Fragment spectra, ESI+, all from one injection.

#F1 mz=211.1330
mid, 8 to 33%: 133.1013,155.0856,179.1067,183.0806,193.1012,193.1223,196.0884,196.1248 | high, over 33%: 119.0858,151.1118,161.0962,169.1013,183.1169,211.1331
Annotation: C12H19O3+; most likely C12H18O3 as [M+H]+. No structure assigned. This scan alone may not settle the call. Confidence 0.73. Eluted at 588 s.
Peaks:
  211.1331 = C12H19O3+ (precursor)
  193.1223 = C12H17O2+ (H2O lost)
  179.1067 = C11H15O2+ (CH4O lost)
  161.0962 = C11H13O+ (CH6O2 lost)
  151.1118 = C10H15O+ (C2H4O2 lost)
  133.1013 = C10H13+ (C2H6O3 lost)
  119.0858 = C9H11+ (C3H8O3 lost)

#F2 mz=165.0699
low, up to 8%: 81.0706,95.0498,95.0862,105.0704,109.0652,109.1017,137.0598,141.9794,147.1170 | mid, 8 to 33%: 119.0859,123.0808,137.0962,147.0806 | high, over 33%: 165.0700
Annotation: Ion formula probably C13H9+. Possibly formed in the source. Eluted at 590 s.

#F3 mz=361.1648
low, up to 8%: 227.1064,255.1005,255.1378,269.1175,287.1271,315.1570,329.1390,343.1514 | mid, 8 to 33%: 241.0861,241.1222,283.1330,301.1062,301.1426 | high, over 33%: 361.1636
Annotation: C20H25O6+; most likely C20H24O6 as [M+H]+. No structure assigned. Confidence 0.85. Eluted at 591 s.
Peaks:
  361.1636 = C20H25O6+ (precursor)
  329.1390 = C19H21O5+ (CH4O lost)
  283.1330 = C18H19O3+ (C2H6O3 lost)
  269.1175 = C17H17O3+ (C3H8O3 lost)
  255.1378 = C17H19O2+ (C3H6O4 lost)
  241.1222 = C16H17O2+ (C4H8O4 lost)
  241.0861 = C15H13O3+ (C5H12O3 lost)
  227.1064 = C15H15O2+ (C5H10O4 lost)

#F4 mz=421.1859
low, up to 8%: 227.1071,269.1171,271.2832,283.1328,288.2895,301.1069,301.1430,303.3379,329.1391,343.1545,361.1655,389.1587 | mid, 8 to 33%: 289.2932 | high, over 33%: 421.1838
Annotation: Precursor loses C2H4O2 to 361.1655. Eluted at 591 s.

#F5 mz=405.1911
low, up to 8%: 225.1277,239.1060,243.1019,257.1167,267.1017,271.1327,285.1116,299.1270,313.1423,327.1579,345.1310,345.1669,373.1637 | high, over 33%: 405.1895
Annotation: C22H29O7+; most likely C22H28O7 as [M+H]+. No structure assigned. Confidence 0.85. Eluted at 591 s.
Peaks:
  405.1895 = C22H29O7+ (precursor)
  271.1327 = C17H19O3+ (C5H10O4 lost)
  243.1019 = C15H15O3+ (C7H14O4 lost)
  225.1277 = C16H17O+ (C6H12O6 lost)

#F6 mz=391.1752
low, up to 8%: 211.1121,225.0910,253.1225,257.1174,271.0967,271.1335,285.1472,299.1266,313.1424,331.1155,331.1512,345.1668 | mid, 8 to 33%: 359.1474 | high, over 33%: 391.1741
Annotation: C21H27O7+; most likely C21H26O7 as [M+H]+. No structure assigned. Confidence 0.85. Eluted at 593 s.
Peaks:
  391.1741 = C21H27O7+ (precursor)
  271.1335 = C17H19O3+ (C4H8O4 lost)
  271.0967 = C16H15O4+ (C5H12O3 lost)
  257.1174 = C16H17O3+ (C5H10O4 lost)
  253.1225 = C17H17O2+ (C4H10O5 lost)
  225.0910 = C15H13O2+ (C6H14O5 lost)
  211.1121 = C15H15O+ (C6H12O6 lost)

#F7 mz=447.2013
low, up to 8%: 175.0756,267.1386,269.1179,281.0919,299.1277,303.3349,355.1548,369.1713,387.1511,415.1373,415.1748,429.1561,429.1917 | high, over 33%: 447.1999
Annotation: The ion is C24H31O8+. Confidence 0.98. Eluted at 595 s.
Chance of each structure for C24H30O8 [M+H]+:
  Photobarbatusin i, CC(=O)OC1C(O)C2=C3C4(C)C1C(C)(C)C(=O)CC4C3(O)C(OC(C)=O)C1(CC1C)C2=O 13%
  none of these 87%
Peaks:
  447.1999 = C24H31O8+ (precursor)
  429.1917 = C24H29O7+ (H2O lost)
  369.1713 = C22H25O5+ (C2H6O3 lost)
  355.1548 = C21H23O5+ (C3H8O3 lost)
  299.1277 = C18H19O4+ (C6H12O4 lost)
  269.1179 = C17H17O3+ (C7H14O5 lost)
  267.1386 = C18H19O2+ (C6H12O6 lost)
  175.0756 = C11H11O2+

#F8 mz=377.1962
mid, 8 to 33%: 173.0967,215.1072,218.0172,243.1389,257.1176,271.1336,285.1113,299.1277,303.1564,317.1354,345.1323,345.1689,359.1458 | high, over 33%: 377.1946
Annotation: C21H29O6+; most likely C21H28O6 as [M+H]+. No structure assigned. Confidence 0.83. Eluted at 596 s.
Peaks:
  377.1946 = C21H29O6+ (precursor)
  299.1277 = C18H19O4+ (C3H10O2 lost)
  271.1336 = C17H19O3+ (C4H10O3 lost)
  257.1176 = C16H17O3+ (C5H12O3 lost)
  243.1389 = C16H19O2+ (C5H10O4 lost)
  215.1072 = C14H15O2+ (C7H14O4 lost)
  173.0967 = C12H13O+

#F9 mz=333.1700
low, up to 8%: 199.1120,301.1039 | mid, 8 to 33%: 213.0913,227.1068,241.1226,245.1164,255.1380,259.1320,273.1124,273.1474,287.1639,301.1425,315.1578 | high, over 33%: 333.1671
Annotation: No confident match or formula. Eluted at 596 s.

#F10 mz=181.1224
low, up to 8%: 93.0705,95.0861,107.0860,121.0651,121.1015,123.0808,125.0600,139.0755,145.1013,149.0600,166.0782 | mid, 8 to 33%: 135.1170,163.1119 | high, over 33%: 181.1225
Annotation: [M+H]+ of C11H16O2, probably Dihydroactinidiolide, CC1(C)CCCC2(C)OC(=O)C=C12. Likely class: Benzofurans. Confidence 0.82. Eluted at 597 s.
Chance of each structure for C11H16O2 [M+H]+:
  Dihydroactinidiolide, CC1(C)CCCC2(C)OC(=O)C=C12 82%
  none of these 18%
Peaks:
  181.1225 = C11H17O2+ (precursor)
  163.1119 = C11H15O+ (H2O lost)
  145.1013 = C11H13+ (2 H2O lost)
  139.0755 = C8H11O2+ (C3H6 lost)
  135.1170 = C10H15+ (CH2O2 lost)
  125.0600 = C7H9O2+ (C4H8 lost)
  123.0808 = C8H11O+ (C3H6O lost)
  121.1015 = C9H13+ (C2H4O2 lost)
  121.0651 = C8H9O+ (C3H8O lost)
  107.0860 = C8H11+ (C3H6O2 lost)
  95.0861 = C7H11+ (C4H6O2 lost)
  93.0705 = C7H9+ (C4H8O2 lost)

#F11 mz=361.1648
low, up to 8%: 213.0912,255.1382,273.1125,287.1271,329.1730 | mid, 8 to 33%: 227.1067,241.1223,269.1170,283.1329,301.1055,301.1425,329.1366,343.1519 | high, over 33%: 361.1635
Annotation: C20H25O6+; most likely C20H24O6 as [M+H]+. No structure assigned. Confidence 0.89. Eluted at 597 s.
Peaks:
  361.1635 = C20H25O6+ (precursor)
  283.1329 = C18H19O3+ (C2H6O3 lost)
  273.1125 = C16H17O4+ (C4H8O2 lost)
  269.1170 = C17H17O3+ (C3H8O3 lost)
  255.1382 = C17H19O2+ (C3H6O4 lost)
  241.1223 = C16H17O2+ (C4H8O4 lost)
  227.1067 = C15H15O2+ (C5H10O4 lost)
  213.0912 = C14H13O2+ (C6H12O4 lost)

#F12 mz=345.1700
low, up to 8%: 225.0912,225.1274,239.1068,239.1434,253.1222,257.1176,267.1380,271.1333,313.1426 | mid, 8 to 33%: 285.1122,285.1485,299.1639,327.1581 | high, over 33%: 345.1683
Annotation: Precursor loses C2H4O2 to 285.1485. Eluted at 597 s.

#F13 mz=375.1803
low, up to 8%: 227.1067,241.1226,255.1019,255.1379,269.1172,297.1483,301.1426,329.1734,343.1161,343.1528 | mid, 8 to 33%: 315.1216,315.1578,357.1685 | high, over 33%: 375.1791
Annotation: C21H27O6+; most likely C21H26O6 as [M+H]+. No structure assigned. Confidence 0.72. Eluted at 598 s.
Peaks:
  375.1791 = C21H27O6+ (precursor)
  297.1483 = C19H21O3+ (C2H6O3 lost)
  269.1172 = C17H17O3+ (C4H10O3 lost)
  255.1379 = C17H19O2+ (C4H8O4 lost)
  255.1019 = C16H15O3+ (C5H12O3 lost)
  241.1226 = C16H17O2+ (C5H10O4 lost)
  227.1067 = C15H15O2+ (C6H12O4 lost)

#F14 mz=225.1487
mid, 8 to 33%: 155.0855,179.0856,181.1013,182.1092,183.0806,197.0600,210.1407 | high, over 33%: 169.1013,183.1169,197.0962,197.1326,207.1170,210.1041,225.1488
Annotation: C13H21O3+; most likely C13H20O3 as [M+H]+. No structure assigned. Eluted at 599 s.

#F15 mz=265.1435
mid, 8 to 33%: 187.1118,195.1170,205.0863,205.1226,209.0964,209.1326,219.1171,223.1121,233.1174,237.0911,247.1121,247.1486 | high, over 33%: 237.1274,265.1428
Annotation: Ion formula probably C15H21O4+. Eluted at 601 s.

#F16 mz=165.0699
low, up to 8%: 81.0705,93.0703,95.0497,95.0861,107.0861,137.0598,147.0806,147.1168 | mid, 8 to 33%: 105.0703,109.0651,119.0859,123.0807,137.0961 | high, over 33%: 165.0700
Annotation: No confident match or formula. Eluted at 602 s.

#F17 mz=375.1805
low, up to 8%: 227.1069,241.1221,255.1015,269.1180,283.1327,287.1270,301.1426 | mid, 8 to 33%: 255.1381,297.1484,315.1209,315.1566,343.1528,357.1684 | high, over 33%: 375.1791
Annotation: The ion is C21H27O6+. This scan alone may not settle the call. Confidence 0.92. Eluted at 603 s.
Peaks:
  375.1791 = C21H27O6+ (precursor)
  297.1484 = C19H21O3+ (C2H6O3 lost)
  283.1327 = C18H19O3+ (C3H8O3 lost)
  269.1180 = C17H17O3+ (C4H10O3 lost)
  255.1381 = C17H19O2+ (C4H8O4 lost)
  255.1015 = C16H15O3+ (C5H12O3 lost)
  241.1221 = C16H17O2+ (C5H10O4 lost)
  227.1069 = C15H15O2+ (C6H12O4 lost)

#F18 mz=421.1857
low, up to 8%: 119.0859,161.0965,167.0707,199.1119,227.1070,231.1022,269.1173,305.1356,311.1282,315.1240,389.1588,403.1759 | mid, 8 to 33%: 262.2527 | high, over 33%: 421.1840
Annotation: Precursor loses H2O to 403.1759. Low-mass fragments fit 167.0707 C9H11O3+, 119.0859 C9H11+. Eluted at 605 s.

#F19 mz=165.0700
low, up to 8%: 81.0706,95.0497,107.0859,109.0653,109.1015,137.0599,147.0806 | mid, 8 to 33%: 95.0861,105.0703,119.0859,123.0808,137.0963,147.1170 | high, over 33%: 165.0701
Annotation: Unknown. Eluted at 608 s.

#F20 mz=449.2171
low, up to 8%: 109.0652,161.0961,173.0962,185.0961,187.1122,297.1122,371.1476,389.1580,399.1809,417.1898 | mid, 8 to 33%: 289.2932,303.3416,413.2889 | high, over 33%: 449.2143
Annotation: Low-mass fragments fit 173.0962 C12H13O+, 161.0961 C11H13O+, 109.0652 C7H9O+. Eluted at 608 s.

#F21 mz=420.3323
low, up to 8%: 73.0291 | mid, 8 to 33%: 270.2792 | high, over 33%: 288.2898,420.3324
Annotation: Ion formula probably C22H46NO6+. Confidence 0.81. Eluted at 608 s.
Peaks:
  420.3324 = C22H46NO6+ (precursor)
  288.2898 = C17H38NO2+ (C5H8O4 lost)
  270.2792 = C17H36NO+ (C5H10O5 lost)
  73.0291 = C3H5O2+

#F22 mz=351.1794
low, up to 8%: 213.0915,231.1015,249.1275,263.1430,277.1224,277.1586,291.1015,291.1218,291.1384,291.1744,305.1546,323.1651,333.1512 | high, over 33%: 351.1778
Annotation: Unassigned. Eluted at 609 s.

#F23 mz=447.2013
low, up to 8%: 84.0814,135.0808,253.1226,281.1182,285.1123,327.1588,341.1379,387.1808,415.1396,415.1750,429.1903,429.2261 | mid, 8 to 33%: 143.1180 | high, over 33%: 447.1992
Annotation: Precursor loses CH4O to 415.1750, C2H4O2 to 387.1808. Low-mass fragments fit 143.1180 C7H15N2O+, 135.0808 C9H11O+, 84.0814 C5H10N+. Eluted at 609 s.

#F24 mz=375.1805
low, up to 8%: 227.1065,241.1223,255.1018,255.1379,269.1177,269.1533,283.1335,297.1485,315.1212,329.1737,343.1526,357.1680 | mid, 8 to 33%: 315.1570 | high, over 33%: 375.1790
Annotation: C21H27O6+; most likely C21H26O6 as [M+H]+. No structure assigned. Confidence 0.72. Eluted at 610 s.
Peaks:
  375.1790 = C21H27O6+ (precursor)
  297.1485 = C19H21O3+ (C2H6O3 lost)
  283.1335 = C18H19O3+ (C3H8O3 lost)
  269.1177 = C17H17O3+ (C4H10O3 lost)
  255.1379 = C17H19O2+ (C4H8O4 lost)
  255.1018 = C16H15O3+ (C5H12O3 lost)
  241.1223 = C16H17O2+ (C5H10O4 lost)
  227.1065 = C15H15O2+ (C6H12O4 lost)

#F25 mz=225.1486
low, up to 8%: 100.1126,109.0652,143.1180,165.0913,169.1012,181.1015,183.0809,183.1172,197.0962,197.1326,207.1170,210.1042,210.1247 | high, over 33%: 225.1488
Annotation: Ion formula probably C13H21O3+. This scan alone may not settle the call. Eluted at 610 s.

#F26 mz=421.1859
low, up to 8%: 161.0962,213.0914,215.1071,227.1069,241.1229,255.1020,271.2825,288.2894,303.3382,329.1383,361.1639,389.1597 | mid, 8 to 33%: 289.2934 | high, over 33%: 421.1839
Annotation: Precursor loses CH4O to 389.1597, C6H12O6 to 241.1229. Low-mass fragments fit 161.0962 C11H13O+. Eluted at 611 s.

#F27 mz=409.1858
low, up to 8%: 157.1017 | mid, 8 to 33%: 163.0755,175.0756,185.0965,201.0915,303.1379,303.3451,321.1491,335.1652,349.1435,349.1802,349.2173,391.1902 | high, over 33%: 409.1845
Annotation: The ion is C21H29O8+. This ion alone may not settle the call. Confidence 0.92. Eluted at 612 s.
Peaks:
  409.1845 = C21H29O8+ (precursor)
  201.0915 = C13H13O2+
  185.0965 = C13H13O+
  175.0756 = C11H11O2+
  163.0755 = C10H11O2+
  157.1017 = C12H13+

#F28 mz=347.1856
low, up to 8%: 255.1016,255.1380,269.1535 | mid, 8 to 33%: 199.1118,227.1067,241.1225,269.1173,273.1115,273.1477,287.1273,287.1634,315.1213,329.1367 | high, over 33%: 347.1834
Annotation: Unassigned. Eluted at 612 s.

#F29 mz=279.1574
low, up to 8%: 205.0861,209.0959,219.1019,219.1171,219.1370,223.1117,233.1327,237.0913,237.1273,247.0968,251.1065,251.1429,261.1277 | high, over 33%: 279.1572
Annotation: Precursor loses C2H4O2 to 219.1370. Eluted at 614 s.

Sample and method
Listed for the study as a whole: Synechococcus, environmental samples
MS platform: Orbitrap QExactive HF
Preparation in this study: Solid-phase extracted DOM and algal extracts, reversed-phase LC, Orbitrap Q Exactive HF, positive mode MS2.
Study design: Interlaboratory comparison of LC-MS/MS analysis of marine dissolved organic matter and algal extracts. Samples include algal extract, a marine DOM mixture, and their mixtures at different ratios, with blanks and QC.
Material: mixture of algal extract and marine DOM
Dataset: DOM Interlab-LCMS 2021 - lab15
Repository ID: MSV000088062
